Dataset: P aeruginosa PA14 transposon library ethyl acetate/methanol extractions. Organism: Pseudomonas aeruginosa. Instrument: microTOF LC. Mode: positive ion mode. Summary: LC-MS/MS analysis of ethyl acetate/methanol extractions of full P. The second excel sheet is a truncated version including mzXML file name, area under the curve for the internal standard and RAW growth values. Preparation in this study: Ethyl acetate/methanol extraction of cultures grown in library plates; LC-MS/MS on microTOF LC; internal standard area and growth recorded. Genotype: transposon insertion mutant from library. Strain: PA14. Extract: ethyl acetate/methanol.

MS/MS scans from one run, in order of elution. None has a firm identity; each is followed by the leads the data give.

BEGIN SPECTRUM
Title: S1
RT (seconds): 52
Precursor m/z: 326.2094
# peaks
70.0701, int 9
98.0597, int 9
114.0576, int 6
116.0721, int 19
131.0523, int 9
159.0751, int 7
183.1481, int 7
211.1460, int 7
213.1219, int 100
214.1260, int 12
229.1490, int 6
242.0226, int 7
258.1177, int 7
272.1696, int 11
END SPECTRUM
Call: Best ion formula, uncertain: C16H28N3O4+. A better scan would help confirm this.
Possible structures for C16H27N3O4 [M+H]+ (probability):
- Ile-Pro-Pro, CCC(C)C(N)C(=O)N1CCCC1C(=O)N1CCCC1C(=O)O 21%
- Leu-Pro-Pro, CC(C)CC(N)C(=O)N1CCCC1C(=O)N1CCCC1C(=O)O 20%
- none of these 59%
Peak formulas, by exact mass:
- 213.1219 C10H17N2O3+
- 211.1460 C11H19N2O2+
- 183.1481 C10H19N2O+
- 159.0751 C6H11N2O3+
- 116.0721 C5H10NO2+
- 98.0597 C5H8NO+

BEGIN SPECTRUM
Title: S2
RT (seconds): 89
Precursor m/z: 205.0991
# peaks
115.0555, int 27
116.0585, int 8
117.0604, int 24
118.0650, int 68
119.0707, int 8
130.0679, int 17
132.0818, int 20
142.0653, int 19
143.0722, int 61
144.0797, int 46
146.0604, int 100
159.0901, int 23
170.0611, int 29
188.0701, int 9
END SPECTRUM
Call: Likely Tryptophan, NC(Cc1c[nH]c2ccccc12)C(=O)O (C11H12N2O2, [M+H]+). Class: Indoles and derivatives.
Possible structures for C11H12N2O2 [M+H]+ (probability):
- Tryptophan, NC(Cc1c[nH]c2ccccc12)C(=O)O 72%
- none of these 28%
Peak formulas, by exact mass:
- 188.0701 C11H10NO2+ (loss of NH3)
- 170.0611 C11H8NO+ (loss of H2O + NH3)
- 159.0901 C10H11N2+ tryptophan immonium
- 146.0604 C9H8NO+ (loss of C2H5NO)
- 144.0797 C10H10N+ (loss of CH3NO2)
- 142.0653 C10H8N+ (loss of CH5NO2)
- 132.0818 C9H10N+ (piece *Cc1c[nH]c2ccccc12)
- 118.0650 C8H8N+ (piece *c1c[nH]c2ccccc12)
- 115.0555 C9H7+ (loss of C2H6N2O2)

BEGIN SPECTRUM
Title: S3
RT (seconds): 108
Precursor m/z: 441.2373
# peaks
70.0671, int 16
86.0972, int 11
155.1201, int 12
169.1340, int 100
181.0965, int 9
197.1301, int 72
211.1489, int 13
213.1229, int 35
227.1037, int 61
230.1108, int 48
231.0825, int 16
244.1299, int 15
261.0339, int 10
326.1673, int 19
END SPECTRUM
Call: C20H33N4O7+; most likely C20H32N4O7 as [M+H]+. No structure assigned. A better scan would help confirm this.
Peak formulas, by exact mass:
- 326.1673 C15H24N3O5+
- 244.1299 C10H18N3O4+
- 231.0825 C17H11O+
- 230.1108 C9H16N3O4+
- 227.1037 C10H15N2O4+
- 213.1229 C10H17N2O3+
- 211.1489 C16H19+
- 181.0965 C9H13N2O2+
- 169.1340 C9H17N2O+
- 86.0972 C5H12N+

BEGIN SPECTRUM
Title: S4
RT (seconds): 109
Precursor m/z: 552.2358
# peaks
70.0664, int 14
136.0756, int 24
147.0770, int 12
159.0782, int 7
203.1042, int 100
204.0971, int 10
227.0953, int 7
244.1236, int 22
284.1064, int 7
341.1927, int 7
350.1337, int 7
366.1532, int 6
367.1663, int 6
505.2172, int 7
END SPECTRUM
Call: Best ion formula, uncertain: C24H34N5O10+. The call may need more than this one scan.
Possible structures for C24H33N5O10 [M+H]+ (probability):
- CC(NC(=O)C(N)CC(=O)O)C(=O)NC(Cc1ccc(O)cc1)C(=O)N1CCCC1C(=O)NC(CO)C(=O)O 34%
- none of these 66%
Peak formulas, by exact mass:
- 367.1663 C21H23N2O4+
- 244.1236 C5H18N5O6+
- 227.0953 C12H11N4O+
- 204.0971 C7H14N3O4+
- 159.0782 C6H11N2O3+
- 147.0770 C5H11N2O3+
- 136.0756 C8H10NO+
- 70.0664 C4H8N+

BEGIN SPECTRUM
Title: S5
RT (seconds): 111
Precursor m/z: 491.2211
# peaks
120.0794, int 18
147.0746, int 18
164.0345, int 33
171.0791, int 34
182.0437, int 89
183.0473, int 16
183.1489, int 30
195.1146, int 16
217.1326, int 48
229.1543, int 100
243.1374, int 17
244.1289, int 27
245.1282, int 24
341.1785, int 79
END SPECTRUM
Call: C20H35N4O8S+; most likely C20H34N4O8S as [M+H]+. No structure assigned. Class: Polypeptides. A better scan would help confirm this.
Peak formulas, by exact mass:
- 245.1282 C14H17N2O2+
- 244.1289 C10H18N3O4+
- 243.1374 C16H19O2+
- 229.1543 C11H21N2O3+
- 217.1326 C13H17N2O+
- 183.1489 C10H19N2O+
- 182.0437 C8H8NO4+
- 164.0345 C8H6NO3+
- 147.0746 C5H11N2O3+
- 120.0794 C8H10N+

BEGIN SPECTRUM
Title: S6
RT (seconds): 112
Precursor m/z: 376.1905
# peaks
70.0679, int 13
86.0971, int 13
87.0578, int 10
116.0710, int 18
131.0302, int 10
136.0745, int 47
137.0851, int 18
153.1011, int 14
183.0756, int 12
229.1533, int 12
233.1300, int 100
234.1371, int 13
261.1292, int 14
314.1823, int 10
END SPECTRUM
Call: Best ion formula, uncertain: C19H26N3O5+. A better scan would help confirm this.
Possible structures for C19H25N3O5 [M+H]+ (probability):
- Pro-Tyr-Pro, O=C(NC(Cc1ccc(O)cc1)C(=O)N1CCCC1C(=O)O)C1CCCN1 24%
- none of these 76%
Peak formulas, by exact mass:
- 229.1533 C11H21N2O3+
- 183.0756 C8H11N2O3+
- 153.1011 C8H13N2O+
- 136.0745 C8H10NO+
- 116.0710 C5H10NO2+
- 86.0971 C5H12N+

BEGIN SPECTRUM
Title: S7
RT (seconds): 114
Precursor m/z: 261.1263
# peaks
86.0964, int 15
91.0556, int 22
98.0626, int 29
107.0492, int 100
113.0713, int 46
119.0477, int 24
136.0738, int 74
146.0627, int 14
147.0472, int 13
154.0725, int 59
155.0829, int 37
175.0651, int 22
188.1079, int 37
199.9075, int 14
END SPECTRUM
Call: Tentatively cyclo(tyrosyl-prolyl), O=C1NC(Cc2ccc(O)cc2)C(=O)N2CCCC12 or a related isomer (C14H16N2O3, [M+H]+). Class: Carboxylic acids and derivatives.
Possible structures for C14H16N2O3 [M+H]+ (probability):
- cyclo(tyrosyl-prolyl), O=C1NC(Cc2ccc(O)cc2)C(=O)N2CCCC12 58%
- none of these 42%
Peak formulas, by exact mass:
- 188.1079 C12H14NO+ (loss of C2H3NO2)
- 155.0829 C7H11N2O2+
- 136.0738 C8H10NO+
- 119.0477 C8H7O+
- 113.0713 C5H9N2O+
- 107.0492 C7H7O+
- 91.0556 C7H7+
- 86.0964 C5H12N+

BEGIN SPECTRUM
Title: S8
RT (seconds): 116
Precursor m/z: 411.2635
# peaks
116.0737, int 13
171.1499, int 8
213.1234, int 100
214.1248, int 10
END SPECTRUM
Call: [M+H]+ of C20H34N4O5; probably CC(C)C(N)C(=O)NC(C(=O)N1CCCC1C(=O)N1CCCC1C(=O)O)C(C)C or a near isomer. Class: Polypeptides.
Possible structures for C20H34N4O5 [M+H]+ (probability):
- CC(C)C(N)C(=O)NC(C(=O)N1CCCC1C(=O)N1CCCC1C(=O)O)C(C)C 77%
- none of these 23%
Peak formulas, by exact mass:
- 213.1234 C10H17N2O3+
- 171.1499 C9H19N2O+

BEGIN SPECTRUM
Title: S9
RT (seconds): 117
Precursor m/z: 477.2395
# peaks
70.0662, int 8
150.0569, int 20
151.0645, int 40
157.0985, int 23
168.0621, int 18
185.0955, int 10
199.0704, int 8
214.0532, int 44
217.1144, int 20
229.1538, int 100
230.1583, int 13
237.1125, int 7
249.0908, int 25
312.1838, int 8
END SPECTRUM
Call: C20H37N4O7S+; most likely C20H36N4O7S as [M+H]+. No structure assigned. Class: Polypeptides.
Possible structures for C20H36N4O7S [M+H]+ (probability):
- CCC(C)C(NC(=O)C1CCCN1C(=O)C(CCS(C)=O)NC(=O)C(N)C(C)O)C(=O)O (in silico) 8%
- CC(C)CC(NC(=O)C1CCCN1C(=O)C(CCS(C)=O)NC(=O)C(N)C(C)O)C(=O)O (in silico) 3%
- none of these 89%
Peak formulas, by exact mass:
- 229.1538 C11H21N2O3+
- 214.0532 C9H12NO3S+
- 199.0704 C8H11N2O4+
- 185.0955 C13H13O+
- 168.0621 C3H10N3O5+
- 157.0985 C7H13N2O2+
- 70.0662 C4H8N+

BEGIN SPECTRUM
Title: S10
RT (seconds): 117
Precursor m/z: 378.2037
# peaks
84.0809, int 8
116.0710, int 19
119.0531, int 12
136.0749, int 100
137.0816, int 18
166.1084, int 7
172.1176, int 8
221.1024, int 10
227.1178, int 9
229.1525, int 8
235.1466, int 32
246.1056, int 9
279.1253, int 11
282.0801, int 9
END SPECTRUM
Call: C19H28N3O5+; most likely C19H27N3O5 as [M+H]+. No structure assigned. A better scan would help confirm this.
Possible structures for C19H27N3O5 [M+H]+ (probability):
- Val-Tyr-Pro, CC(C)C(N)C(=O)NC(Cc1ccc(O)cc1)C(=O)N1CCCC1C(=O)O 22%
- Tyr-Val-Pro, CC(C)C(NC(=O)C(N)Cc1ccc(O)cc1)C(=O)N1CCCC1C(=O)O 19%
- none of these 59%
Peak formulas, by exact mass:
- 246.1056 C9H16N3O5+
- 229.1525 C11H21N2O3+
- 227.1178 C14H15N2O+
- 166.1084 C6H16NO4+
- 137.0816 C5H13O4+
- 136.0749 C8H10NO+
- 116.0710 C5H10NO2+
- 84.0809 C5H10N+

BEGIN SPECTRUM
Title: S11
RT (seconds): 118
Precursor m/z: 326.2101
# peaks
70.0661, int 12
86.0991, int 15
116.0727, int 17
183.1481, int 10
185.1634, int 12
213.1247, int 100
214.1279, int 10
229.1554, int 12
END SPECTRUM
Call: Tentatively Ile-Pro-Pro, CCC(C)C(N)C(=O)N1CCCC1C(=O)N1CCCC1C(=O)O or a related isomer (C16H27N3O4, [M+H]+). Class: Polypeptides.
Possible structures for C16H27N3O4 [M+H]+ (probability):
- Ile-Pro-Pro, CCC(C)C(N)C(=O)N1CCCC1C(=O)N1CCCC1C(=O)O 32%
- Leu-Pro-Pro, CC(C)CC(N)C(=O)N1CCCC1C(=O)N1CCCC1C(=O)O 26%
- none of these 42%
Peak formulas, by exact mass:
- 229.1554 C11H21N2O3+ (loss of C5H7NO)
- 213.1247 C10H17N2O3+
- 185.1634 C10H21N2O+
- 183.1481 C10H19N2O+
- 70.0661 C4H8N+

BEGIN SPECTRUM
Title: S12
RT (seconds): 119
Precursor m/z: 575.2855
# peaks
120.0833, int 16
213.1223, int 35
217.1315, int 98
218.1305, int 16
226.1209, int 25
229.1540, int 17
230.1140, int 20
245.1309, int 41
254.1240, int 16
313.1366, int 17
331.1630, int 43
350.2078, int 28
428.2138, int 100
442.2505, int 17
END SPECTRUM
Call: Tentatively NC(=O)CCC(NC(=O)C1CCCN1C(=O)C1CCCN1C(=O)C(N)Cc1ccccc1)C(=O)NC(CO)C(=O)O or a related isomer (C27H38N6O8, [M+H]+). A better scan would help confirm this.
Possible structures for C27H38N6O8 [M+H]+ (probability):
- NC(=O)CCC(NC(=O)C1CCCN1C(=O)C1CCCN1C(=O)C(N)Cc1ccccc1)C(=O)NC(CO)C(=O)O 69%
- none of these 31%
Peak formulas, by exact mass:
- 442.2505 C21H36N3O7+
- 230.1140 C9H16N3O4+
- 229.1540 C11H21N2O3+
- 213.1223 C10H17N2O3+

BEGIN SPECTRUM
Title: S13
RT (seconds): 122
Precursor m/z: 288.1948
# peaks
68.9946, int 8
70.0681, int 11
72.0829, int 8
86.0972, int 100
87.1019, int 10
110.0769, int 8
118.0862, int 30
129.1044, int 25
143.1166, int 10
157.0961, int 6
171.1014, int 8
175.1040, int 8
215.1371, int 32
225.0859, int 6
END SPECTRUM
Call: Best ion formula, uncertain: C13H26N3O4+.
Possible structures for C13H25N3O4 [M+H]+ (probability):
- Leu-Gly-Val, CC(C)CC(N)C(=O)NCC(=O)NC(C(=O)O)C(C)C 29%
- Gly-Ile-Val, CCC(C)C(NC(=O)CN)C(=O)NC(C(=O)O)C(C)C 8%
- Gly-Leu-Val, CC(C)CC(NC(=O)CN)C(=O)NC(C(=O)O)C(C)C 4%
- Ile-Gly-Val, CCC(C)C(N)C(=O)NCC(=O)NC(C(=O)O)C(C)C 4%
- none of these 55%
Peak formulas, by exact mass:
- 215.1371 C10H19N2O3+ (loss of C3H7NO)
- 171.1014 C9H15O3+
- 157.0961 C7H13N2O2+
- 143.1166 C7H15N2O+
- 118.0862 C5H12NO2+
- 86.0972 C5H12N+

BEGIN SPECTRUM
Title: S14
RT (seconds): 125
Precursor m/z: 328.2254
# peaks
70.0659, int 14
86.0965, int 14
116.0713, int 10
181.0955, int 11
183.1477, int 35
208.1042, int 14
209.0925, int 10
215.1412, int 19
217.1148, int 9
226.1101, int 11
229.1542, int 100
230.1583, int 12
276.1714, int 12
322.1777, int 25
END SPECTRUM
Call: Best ion formula, uncertain: C16H30N3O4+.
Possible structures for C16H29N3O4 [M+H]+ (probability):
- Diprotin B, CC(C)CC(NC(=O)C1CCCN1C(=O)C(N)C(C)C)C(=O)O 15%
- CCC(C)C(NC(=O)C1CCCN1C(=O)C(N)C(C)C)C(=O)O 14%
- Ile-Pro-Val, CCC(C)C(N)C(=O)N1CCCC1C(=O)NC(C(=O)O)C(C)C 9%
- none of these 62%
Peak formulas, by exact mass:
- 276.1714 C15H22N3O2+ (loss of CH8O2)
- 229.1542 C11H21N2O3+ (loss of C5H9NO)
- 183.1477 C10H19N2O+
- 181.0955 C9H13N2O2+
- 116.0713 C5H10NO2+
- 86.0965 C5H12N+
- 70.0659 C4H8N+

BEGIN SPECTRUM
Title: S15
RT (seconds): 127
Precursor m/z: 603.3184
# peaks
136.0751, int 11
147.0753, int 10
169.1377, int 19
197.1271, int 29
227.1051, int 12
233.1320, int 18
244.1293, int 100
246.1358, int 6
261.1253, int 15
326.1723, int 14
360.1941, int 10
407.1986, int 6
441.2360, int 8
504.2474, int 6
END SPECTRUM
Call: C29H43N6O8+; most likely C29H42N6O8 as [M+H]+. No structure assigned.
Possible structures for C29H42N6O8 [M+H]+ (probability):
- CC(C)C(N)C(=O)N1CCCC1C(=O)NC(Cc1ccc(O)cc1)C(=O)N1CCCC1C(=O)NC(CCC(N)=O)C(=O)O 38%
- CC(C)C(NC(=O)C1CCCN1)C(=O)NC(Cc1ccc(O)cc1)C(=O)NC(CCC(N)=O)C(=O)N1CCCC1C(=O)O (in silico) 4%
- none of these 58%
Peak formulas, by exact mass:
- 504.2474 C24H34N5O7+ (loss of C5H9NO)
- 407.1986 C24H27N2O4+
- 244.1293 C10H18N3O4+
- 233.1320 C18H17+
- 147.0753 C5H11N2O3+
- 136.0751 C8H10NO+

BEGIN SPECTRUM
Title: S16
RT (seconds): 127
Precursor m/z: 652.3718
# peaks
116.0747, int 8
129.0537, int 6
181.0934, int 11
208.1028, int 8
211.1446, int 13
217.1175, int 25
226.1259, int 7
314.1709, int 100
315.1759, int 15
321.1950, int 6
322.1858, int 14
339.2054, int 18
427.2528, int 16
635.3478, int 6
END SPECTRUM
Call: C30H50N7O9+; most likely C30H49N7O9 as [M+H]+. No structure assigned. Class: Polypeptides. A better scan would help confirm this.
Possible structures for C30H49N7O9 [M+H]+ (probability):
- CC(C)CC(NC(=O)C1CCCN1C(=O)C(N)CCC(N)=O)C(=O)N1CCCC1C(=O)N1CCCC1C(=O)NC(C(=O)O)C(C)O (in silico) 11%
- none of these 89%
Peak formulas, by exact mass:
- 211.1446 C11H19N2O2+
- 208.1028 C5H14N5O4+
- 181.0934 C4H13N4O4+

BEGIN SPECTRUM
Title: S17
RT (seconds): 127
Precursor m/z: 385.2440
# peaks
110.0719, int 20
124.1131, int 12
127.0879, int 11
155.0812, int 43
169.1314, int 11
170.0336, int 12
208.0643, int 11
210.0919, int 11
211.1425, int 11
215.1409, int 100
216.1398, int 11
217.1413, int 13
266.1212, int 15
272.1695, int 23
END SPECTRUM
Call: C18H33N4O5+; most likely C18H32N4O5 as [M+H]+. No structure assigned. Class: Polypeptides. A better scan would help confirm this.
Possible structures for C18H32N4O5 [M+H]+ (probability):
- CC(C)CC(N)C(=O)NCC(=O)N1CCCC1C(=O)NC(C(=O)O)C(C)C (in silico) 8%
- CCC(C)C(N)C(=O)NCC(=O)N1CCCC1C(=O)NC(C(=O)O)C(C)C (in silico) 6%
- none of these 86%
Peak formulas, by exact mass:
- 210.0919 C14H12NO+
- 155.0812 C7H11N2O2+
- 127.0879 C6H11N2O+
- 124.1131 C8H14N+
- 110.0719 C5H8N3+

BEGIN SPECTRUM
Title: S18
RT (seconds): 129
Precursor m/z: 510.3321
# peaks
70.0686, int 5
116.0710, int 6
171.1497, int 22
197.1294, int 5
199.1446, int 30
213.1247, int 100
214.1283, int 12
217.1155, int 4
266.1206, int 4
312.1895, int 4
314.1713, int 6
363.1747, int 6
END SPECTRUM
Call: [M+H]+ of C25H43N5O6; probably CC(C)C(N)C(=O)NC(C(=O)NC(C(=O)N1CCCC1C(=O)N1CCCC1C(=O)O)C(C)C)C(C)C or a near isomer. Class: Polypeptides.
Possible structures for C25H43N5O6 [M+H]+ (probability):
- CC(C)C(N)C(=O)NC(C(=O)NC(C(=O)N1CCCC1C(=O)N1CCCC1C(=O)O)C(C)C)C(C)C 74%
- none of these 26%
Peak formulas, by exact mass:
- 314.1713 C14H24N3O5+
- 213.1247 C10H17N2O3+
- 199.1446 C10H19N2O2+
- 197.1294 C10H17N2O2+
- 171.1497 C9H19N2O+
- 116.0710 C5H10NO2+

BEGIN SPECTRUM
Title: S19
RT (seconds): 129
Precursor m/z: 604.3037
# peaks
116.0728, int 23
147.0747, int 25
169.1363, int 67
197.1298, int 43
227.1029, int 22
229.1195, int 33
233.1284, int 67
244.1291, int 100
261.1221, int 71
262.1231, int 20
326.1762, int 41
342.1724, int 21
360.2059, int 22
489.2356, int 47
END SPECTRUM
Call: Tentatively beta-casochemotide-1, CC(C)C(NC(=O)C1CCCN1C(=O)C(N)Cc1ccc(O)cc1)C(=O)NC(CCC(=O)O)C(=O)N1CCCC1C(=O)O or a related isomer (C29H41N5O9, [M+H]+). Class: Polypeptides. A better scan would help confirm this.
Possible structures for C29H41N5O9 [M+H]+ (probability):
- beta-casochemotide-1, CC(C)C(NC(=O)C1CCCN1C(=O)C(N)Cc1ccc(O)cc1)C(=O)NC(CCC(=O)O)C(=O)N1CCCC1C(=O)O 62%
- none of these 38%
Peak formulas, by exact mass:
- 489.2356 C24H33N4O7+
- 326.1762 C20H24NO3+
- 244.1291 C10H18N3O4+
- 233.1284 C13H17N2O2+
- 227.1029 C10H15N2O4+
- 197.1298 C10H17N2O2+

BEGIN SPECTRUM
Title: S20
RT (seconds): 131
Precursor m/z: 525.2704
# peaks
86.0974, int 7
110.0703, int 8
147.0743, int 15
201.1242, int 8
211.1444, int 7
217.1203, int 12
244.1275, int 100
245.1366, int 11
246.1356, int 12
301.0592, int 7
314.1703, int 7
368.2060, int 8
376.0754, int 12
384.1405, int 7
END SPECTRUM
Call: C23H37N6O8+; most likely C23H36N6O8 as [M+H]+. No structure assigned. A better scan would help confirm this.
Peak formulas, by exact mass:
- 211.1444 C11H19N2O2+
- 201.1242 C9H17N2O3+
- 110.0703 C5H8N3+
- 86.0974 C5H12N+

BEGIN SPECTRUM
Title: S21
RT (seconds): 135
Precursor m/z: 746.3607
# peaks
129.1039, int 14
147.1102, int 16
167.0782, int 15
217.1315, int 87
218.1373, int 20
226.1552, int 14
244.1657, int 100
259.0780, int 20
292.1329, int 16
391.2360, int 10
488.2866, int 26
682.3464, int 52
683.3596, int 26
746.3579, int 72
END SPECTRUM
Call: Best ion formula, uncertain: C35H52N7O9S+. A better scan would help confirm this.
Possible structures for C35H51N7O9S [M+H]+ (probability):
- CS(=O)CCC(NC(=O)C1CCC(=O)N1)C(=O)N1CCCC1C(=O)NC(Cc1ccccc1)C(=O)N1CCCC1C(=O)NC(CCCCN)C(=O)O (in silico) 10%
- none of these 90%
Peak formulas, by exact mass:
- 746.3579 precursor
- 244.1657 C11H22N3O3+
- 226.1552 C11H20N3O2+
- 129.1039 C6H13N2O+

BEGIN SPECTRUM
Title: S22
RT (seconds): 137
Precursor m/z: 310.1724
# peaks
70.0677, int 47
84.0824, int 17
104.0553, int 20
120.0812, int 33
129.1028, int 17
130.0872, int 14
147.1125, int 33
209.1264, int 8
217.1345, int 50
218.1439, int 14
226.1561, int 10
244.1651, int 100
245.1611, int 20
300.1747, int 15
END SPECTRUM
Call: Best ion formula, uncertain: C19H21FN3+. A better scan would help confirm this. Some main peaks are unassigned, so the spectrum may be mixed.

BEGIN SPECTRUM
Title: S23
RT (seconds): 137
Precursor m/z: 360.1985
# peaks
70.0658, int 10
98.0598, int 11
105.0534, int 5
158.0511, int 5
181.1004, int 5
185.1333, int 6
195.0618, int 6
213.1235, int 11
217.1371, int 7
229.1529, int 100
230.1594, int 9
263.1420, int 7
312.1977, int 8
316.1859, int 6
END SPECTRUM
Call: Best ion formula, uncertain: C16H30N3O4S+. A better scan would help confirm this.
Possible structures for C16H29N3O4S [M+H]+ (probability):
- Met-Pro-Ile, CCC(C)C(NC(=O)C1CCCN1C(=O)C(N)CCSC)C(=O)O 24%
- Met-Pro-Leu, CSCCC(N)C(=O)N1CCCC1C(=O)NC(CC(C)C)C(=O)O 6%
- CSCCC(N)C(=O)N1CCC(C(=O)NC(C(=O)O)C(C)C)CC1 3%
- none of these 67%
Peak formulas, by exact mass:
- 230.1594 C12H24NOS+
- 229.1529 C11H21N2O3+
- 217.1371 C10H21N2OS+
- 213.1235 C10H17N2O3+
- 185.1333 C14H17+
- 98.0598 C5H8NO+
- 70.0658 C4H8N+

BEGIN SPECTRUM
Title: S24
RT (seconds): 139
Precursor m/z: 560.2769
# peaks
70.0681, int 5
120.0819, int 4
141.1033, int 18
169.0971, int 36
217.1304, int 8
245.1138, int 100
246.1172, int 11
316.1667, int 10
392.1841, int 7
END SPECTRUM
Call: [M+H]+ of C27H37N5O8; probably CC(N)C(=O)N1CCCC1C(=O)NC(Cc1ccccc1)C(=O)N1CCCC1C(=O)NC(CCC(=O)O)C(=O)O or a near isomer. Class: Polypeptides.
Possible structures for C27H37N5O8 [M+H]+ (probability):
- CC(N)C(=O)N1CCCC1C(=O)NC(Cc1ccccc1)C(=O)N1CCCC1C(=O)NC(CCC(=O)O)C(=O)O 77%
- none of these 23%
Peak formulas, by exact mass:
- 245.1138 C10H17N2O5+
- 217.1304 C8H17N4O3+
- 169.0971 C8H13N2O2+
- 141.1033 C7H13N2O+
- 120.0819 C8H10N+

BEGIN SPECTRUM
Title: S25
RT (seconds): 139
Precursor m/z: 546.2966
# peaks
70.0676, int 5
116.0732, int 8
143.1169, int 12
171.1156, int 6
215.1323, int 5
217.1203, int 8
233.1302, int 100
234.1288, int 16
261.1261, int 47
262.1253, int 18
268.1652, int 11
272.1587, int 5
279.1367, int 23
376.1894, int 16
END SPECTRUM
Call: Tentatively CC(N)C(=O)NC(C(=O)N1CCCC1C(=O)NC(Cc1ccc(O)cc1)C(=O)N1CCCC1C(=O)O)C(C)C or a related isomer (C27H39N5O7, [M+H]+). Class: Polypeptides.
Possible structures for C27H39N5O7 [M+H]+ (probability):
- CC(N)C(=O)NC(C(=O)N1CCCC1C(=O)NC(Cc1ccc(O)cc1)C(=O)N1CCCC1C(=O)O)C(C)C 60%
- none of these 40%
Peak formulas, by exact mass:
- 268.1652 C13H22N3O3+
- 234.1288 C17H16N+
- 171.1156 C13H15+
- 143.1169 C7H15N2O+

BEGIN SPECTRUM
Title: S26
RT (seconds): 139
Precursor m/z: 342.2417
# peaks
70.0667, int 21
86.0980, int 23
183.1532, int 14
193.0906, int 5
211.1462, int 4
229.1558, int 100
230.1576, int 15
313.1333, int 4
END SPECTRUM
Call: Tentatively diprotin A, CCC(C)C(N)C(=O)N1CCCC1C(=O)NC(C(=O)O)C(C)CC or a related isomer (C17H31N3O4, [M+H]+). A better scan would help confirm this.
Possible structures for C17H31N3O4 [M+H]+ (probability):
- diprotin A, CCC(C)C(N)C(=O)N1CCCC1C(=O)NC(C(=O)O)C(C)CC 28%
- Ile-Pro-Leu, CCC(C)C(N)C(=O)N1CCCC1C(=O)NC(CC(C)C)C(=O)O 6%
- Leu-Pro-Ile, CCC(C)C(NC(=O)C1CCCN1C(=O)C(N)CC(C)C)C(=O)O 4%
- none of these 62%
Peak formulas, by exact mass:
- 229.1558 C11H21N2O3+
- 86.0980 C5H12N+
- 70.0667 C4H8N+

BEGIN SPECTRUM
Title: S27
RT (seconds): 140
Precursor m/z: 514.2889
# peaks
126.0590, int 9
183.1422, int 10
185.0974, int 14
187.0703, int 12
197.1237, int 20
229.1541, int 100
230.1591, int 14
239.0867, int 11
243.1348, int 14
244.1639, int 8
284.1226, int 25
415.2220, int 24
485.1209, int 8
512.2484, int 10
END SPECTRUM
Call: C23H40N5O8+; most likely C23H39N5O8 as [M+H]+. No structure assigned. A better scan would help confirm this.
Peak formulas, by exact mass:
- 244.1639 C11H22N3O3+
- 243.1348 C11H19N2O4+
- 229.1541 C11H21N2O3+
- 197.1237 C5H17N4O4+
- 187.0703 C7H11N2O4+
- 185.0974 C13H13O+

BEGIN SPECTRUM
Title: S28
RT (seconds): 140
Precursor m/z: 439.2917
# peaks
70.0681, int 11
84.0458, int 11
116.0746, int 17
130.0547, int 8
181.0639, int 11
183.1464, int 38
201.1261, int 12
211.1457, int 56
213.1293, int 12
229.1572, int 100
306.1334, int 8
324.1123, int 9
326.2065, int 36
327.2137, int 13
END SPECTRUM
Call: Best ion formula, uncertain: C22H39N4O5+.
Peak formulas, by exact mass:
- 327.2137 C18H31O5+
- 326.2065 C16H28N3O4+
- 213.1293 C15H17O+
- 201.1261 C14H17O+
- 181.0639 C13H9O+
- 84.0458 C4H6NO+

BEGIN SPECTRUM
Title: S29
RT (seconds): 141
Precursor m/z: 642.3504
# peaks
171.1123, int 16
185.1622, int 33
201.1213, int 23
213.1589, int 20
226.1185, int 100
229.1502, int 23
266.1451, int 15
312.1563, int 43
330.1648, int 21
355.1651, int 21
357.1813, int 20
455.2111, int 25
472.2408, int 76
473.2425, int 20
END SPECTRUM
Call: Best ion formula, uncertain: C28H48N7O10+. A better scan would help confirm this.
Peak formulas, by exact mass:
- 355.1651 C15H23N4O6+
- 266.1451 C8H20N5O5+
- 226.1185 C10H16N3O3+
- 213.1589 C11H21N2O2+
- 171.1123 C8H15N2O2+
